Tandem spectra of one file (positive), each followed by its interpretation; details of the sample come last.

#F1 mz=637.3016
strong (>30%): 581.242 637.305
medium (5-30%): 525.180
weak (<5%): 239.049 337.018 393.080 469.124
Tentative composition C33H51O8P2+. Another ion of the same compound would help confirm this. Estimated probability 0.63. Eluted at 158 s.

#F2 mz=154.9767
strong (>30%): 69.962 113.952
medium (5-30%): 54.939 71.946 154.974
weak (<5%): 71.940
Likely inorganic or metal-containing ion. Estimated probability 0.80. Eluted at 159 s.

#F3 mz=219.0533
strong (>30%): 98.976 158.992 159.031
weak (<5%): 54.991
Likely metal adduct ion. Estimated probability 0.60. Eluted at 160 s.

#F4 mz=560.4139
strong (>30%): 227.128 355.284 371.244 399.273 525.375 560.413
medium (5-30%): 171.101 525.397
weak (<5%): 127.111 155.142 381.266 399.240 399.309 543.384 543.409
Assigned ions: 399.273 C22H39O6+, 371.244 C20H35O6+. The ion is C30H58NO8+. Likely class: Glycerolipids. Estimated probability 1.00. Eluted at 160 s.

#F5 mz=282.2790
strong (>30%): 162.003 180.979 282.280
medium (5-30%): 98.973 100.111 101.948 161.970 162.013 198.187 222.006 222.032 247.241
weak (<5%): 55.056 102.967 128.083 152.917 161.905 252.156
Ion C18H36NO+, likely [M+H]+ of C18H35NO; structure open. Much of the strong signal is not assigned to this ion. Eluted at 161 s.

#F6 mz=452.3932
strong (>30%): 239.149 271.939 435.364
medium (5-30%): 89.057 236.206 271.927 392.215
The ion is C24H54NO6+. This scan alone may not settle the call. Eluted at 163 s.

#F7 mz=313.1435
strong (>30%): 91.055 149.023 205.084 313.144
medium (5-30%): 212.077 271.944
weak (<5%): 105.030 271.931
Likely Benzyl butyl phthalate, CCCCOC(=O)c1ccccc1C(=O)OCc1ccccc1 or a close isomer (C19H20O4, [M+H]+). Likely class: Benzene and substituted derivatives. Estimated probability 0.80. Eluted at 166 s.
Chance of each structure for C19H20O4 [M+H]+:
0.44 Benzyl butyl phthalate, CCCCOC(=O)c1ccccc1C(=O)OCc1ccccc1
0.56 none of these

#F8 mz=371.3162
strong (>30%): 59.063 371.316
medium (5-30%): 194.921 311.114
Tentative composition C22H43O4+. This scan alone may not settle the call. Eluted at 167 s.

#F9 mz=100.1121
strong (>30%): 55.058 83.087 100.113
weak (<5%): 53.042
The ion is C6H14N+. Eluted at 169 s.

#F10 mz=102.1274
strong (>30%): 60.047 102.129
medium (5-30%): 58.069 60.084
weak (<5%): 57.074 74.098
Tentative composition C6H16N+. Eluted at 169 s.

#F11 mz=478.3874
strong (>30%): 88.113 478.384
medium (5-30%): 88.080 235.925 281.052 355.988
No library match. Tentative formulas, best first: C29H52NO4+ (score 0.18, explains 47%). Low-mass fragments fit 88.113 C5H14N+. Eluted at 171 s.

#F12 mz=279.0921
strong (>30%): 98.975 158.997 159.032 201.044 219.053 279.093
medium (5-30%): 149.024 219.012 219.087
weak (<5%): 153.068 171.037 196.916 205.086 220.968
Likely metal adduct ion. Estimated probability 0.56. Eluted at 172 s.

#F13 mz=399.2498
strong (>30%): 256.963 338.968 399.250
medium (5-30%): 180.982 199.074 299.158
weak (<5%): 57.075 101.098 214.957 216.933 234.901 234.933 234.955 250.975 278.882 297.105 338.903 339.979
Tentative composition C18H40O7P+. Much of the strong signal is not assigned to this ion. Eluted at 173 s.

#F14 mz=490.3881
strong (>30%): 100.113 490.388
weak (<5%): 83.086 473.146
Tentative composition C30H52NO4+. This scan alone may not settle the call. Estimated probability 0.86. Eluted at 176 s.

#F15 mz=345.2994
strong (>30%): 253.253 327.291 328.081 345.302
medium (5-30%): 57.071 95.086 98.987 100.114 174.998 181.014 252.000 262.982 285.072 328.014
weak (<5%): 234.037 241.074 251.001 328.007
Ion C20H41O4+, likely [M+H]+ of C20H40O4; structure open. This scan alone may not settle the call. Estimated probability 0.83. Eluted at 185 s.

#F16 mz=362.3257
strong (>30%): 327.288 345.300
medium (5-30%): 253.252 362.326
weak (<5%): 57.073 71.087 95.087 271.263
Likely the lipid MG 17:0 (C20H40O4, [M+NH4]+). Estimated probability 0.83. Eluted at 186 s.

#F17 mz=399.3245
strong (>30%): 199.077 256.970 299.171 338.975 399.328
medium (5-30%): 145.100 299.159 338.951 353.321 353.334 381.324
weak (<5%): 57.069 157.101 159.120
Tentative composition C27H43O2+. This scan alone may not settle the call. Eluted at 191 s.

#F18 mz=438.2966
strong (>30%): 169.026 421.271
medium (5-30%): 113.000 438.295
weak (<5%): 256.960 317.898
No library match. Tentative formulas, best first: C21H45NO6P+ (score 0.81, explains 80%); C26H41NNaO3+ (score 0.09, explains 73%). Losses from the precursor: NH3 to 421.271. Eluted at 193 s.

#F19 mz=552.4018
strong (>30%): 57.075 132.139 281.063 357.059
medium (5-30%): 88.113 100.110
Main product ions: 132.139 C7H18NO+, 88.113 C5H14N+. Tentative composition C28H59NO7P+. Eluted at 195 s.

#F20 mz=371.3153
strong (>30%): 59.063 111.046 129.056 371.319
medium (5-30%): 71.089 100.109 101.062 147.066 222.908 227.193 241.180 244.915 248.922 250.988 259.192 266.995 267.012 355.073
Fragments: 241.180 C14H25O3+, 129.056 C6H9O3+. Ion C22H43O4+, likely [M+H]+ of C22H42O4; structure open. Eluted at 199 s.

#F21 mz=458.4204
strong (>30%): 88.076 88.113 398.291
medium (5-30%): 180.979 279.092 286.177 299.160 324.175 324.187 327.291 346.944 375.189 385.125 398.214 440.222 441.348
Tentative composition C27H56NO4+. Eluted at 200 s.

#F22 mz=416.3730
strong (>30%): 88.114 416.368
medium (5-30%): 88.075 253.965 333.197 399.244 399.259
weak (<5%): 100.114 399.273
Tentative composition C24H50NO4+. This scan alone may not settle the call. Eluted at 201 s.

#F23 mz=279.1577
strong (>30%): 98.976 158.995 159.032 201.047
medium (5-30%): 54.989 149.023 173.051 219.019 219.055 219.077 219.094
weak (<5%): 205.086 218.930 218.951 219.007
Tentative composition C16H23O4+. May be an in-source fragment. Much of the strong signal is not assigned to this ion. Eluted at 206 s.

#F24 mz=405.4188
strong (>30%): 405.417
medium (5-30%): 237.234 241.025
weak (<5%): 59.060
Tentative composition C27H53N2+. This scan alone may not settle the call. Eluted at 206 s.

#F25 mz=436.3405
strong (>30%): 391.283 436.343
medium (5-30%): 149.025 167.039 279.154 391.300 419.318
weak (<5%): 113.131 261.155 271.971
Assigned ions: 419.318 C26H43O4+, 391.283 C24H39O4+. Ion C26H46NO4+, likely [M+NH4]+ of C26H42O4; structure open. Eluted at 206 s.

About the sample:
Sample: material: lipid standards; run type: standard; method: reversed-phase LC-MS, positive mode, QTOF
Data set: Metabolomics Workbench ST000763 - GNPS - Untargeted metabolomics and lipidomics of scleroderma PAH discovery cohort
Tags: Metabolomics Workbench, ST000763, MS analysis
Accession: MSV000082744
